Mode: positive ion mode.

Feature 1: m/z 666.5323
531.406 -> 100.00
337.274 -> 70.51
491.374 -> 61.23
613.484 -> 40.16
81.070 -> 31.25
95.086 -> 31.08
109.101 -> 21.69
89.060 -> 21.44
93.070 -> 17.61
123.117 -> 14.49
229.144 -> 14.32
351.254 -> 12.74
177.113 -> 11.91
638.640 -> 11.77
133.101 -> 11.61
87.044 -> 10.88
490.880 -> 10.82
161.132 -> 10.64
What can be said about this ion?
Best ion formula, uncertain: C39H72NO7+. Elutes at 3.9 min. Collision energy 35.
Peaks:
81.070 C6H9+
87.044 C4H7O2+
93.070 C7H9+
95.086 C7H11+
109.101 C8H13+
123.117 C9H15+
161.132 C12H17+
229.144 C12H21O4+
337.274 C21H37O3+
351.254 C21H35O4+
491.374 C30H51O5+
613.484 C39H65O5+ (2 H2O + NH3 lost)

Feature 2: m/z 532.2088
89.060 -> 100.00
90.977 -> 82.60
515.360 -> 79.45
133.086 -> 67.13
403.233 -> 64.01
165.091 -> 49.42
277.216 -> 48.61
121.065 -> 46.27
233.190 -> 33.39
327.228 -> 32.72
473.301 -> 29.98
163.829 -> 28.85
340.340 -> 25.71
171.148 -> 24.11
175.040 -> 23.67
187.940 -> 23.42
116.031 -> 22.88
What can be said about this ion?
Fragments with one fitting formula: 121.065 C8H9O+, 89.060 C4H9O2+. No confident formula. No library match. Elutes at 3.9 min. Collision energy 35.

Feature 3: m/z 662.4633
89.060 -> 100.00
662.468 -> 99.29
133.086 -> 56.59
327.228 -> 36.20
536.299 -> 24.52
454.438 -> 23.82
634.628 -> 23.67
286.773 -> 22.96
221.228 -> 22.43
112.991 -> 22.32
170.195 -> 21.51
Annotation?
Fragments with one fitting formula: 89.060 C4H9O2+. No confident formula. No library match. The spectrum may be mixed. Elutes at 3.8 min. Collision energy 35.

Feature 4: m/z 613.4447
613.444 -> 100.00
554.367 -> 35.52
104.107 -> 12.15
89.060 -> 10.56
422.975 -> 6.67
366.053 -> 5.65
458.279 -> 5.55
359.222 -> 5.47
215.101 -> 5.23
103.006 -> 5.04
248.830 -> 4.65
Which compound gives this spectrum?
Fragments with one fitting formula: 104.107 C5H14NO+, 89.060 C4H9O2+. No confident formula. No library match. Elutes at 3.9 min. Collision energy 35.

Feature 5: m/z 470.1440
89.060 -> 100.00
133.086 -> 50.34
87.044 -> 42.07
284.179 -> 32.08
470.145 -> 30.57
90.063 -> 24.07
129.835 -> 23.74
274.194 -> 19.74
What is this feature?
Fragments with one fitting formula: 89.060 C4H9O2+, 87.044 C4H7O2+. No confident formula. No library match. The spectrum may be mixed. Elutes at 3.9 min. Collision energy 35.

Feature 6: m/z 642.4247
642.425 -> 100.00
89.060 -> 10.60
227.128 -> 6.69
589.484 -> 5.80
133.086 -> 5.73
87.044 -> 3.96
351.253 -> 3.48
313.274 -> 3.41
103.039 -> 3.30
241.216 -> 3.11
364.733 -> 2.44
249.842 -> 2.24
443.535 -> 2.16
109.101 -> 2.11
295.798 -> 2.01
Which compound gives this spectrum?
Fragments with one fitting formula: 109.101 C8H13+, 103.039 C4H7O3+, 89.060 C4H9O2+, 87.044 C4H7O2+. No confident formula. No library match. The spectrum may be mixed. Elutes at 3.9 min. Collision energy 35.

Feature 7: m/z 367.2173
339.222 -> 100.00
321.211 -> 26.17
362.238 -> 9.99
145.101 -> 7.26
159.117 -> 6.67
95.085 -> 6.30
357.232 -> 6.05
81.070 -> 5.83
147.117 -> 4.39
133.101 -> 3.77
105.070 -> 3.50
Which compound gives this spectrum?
Losses from the precursor: CO to 339.222. Candidate ion formulas, none certain: C18H31N4O2S+ (score 0.55, explains 89%). If right, neutral C18H30N4O2S, [M+H]+. If C18H31N4O2S+: fragment formulas: 339.222 C17H31N4OS+, 321.211 C17H29N4S+, 159.117 C12H15+, 147.117 C11H15+, 145.101 C11H13+, 95.085 C7H11+, 81.070 C6H9+. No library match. The spectrum may be mixed. Elutes at 3.8 min. Collision energy 35.

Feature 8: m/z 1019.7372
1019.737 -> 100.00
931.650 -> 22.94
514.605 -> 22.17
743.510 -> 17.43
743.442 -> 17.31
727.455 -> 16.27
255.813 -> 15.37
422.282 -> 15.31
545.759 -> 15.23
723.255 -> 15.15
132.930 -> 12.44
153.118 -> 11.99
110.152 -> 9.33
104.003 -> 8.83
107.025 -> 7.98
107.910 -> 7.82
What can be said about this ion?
Best ion formula, uncertain: C58H105N2O8P2+. This ion alone may not settle the call. Elutes at 3.8 min. Collision energy 35.

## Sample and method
Species: Homo sapiens
Mass spectrometer: Obitrap ID-X Tribrid
Study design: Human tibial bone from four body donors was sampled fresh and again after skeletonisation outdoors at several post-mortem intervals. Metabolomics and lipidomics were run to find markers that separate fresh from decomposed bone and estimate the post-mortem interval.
Run details: clinical group: deceased body donor; method: reversed-phase C18, positive ESI, lipidomics; time: 2-10 days (fresh, pre-placement); material: tibial bone; decomposition stage: Fresh
Study: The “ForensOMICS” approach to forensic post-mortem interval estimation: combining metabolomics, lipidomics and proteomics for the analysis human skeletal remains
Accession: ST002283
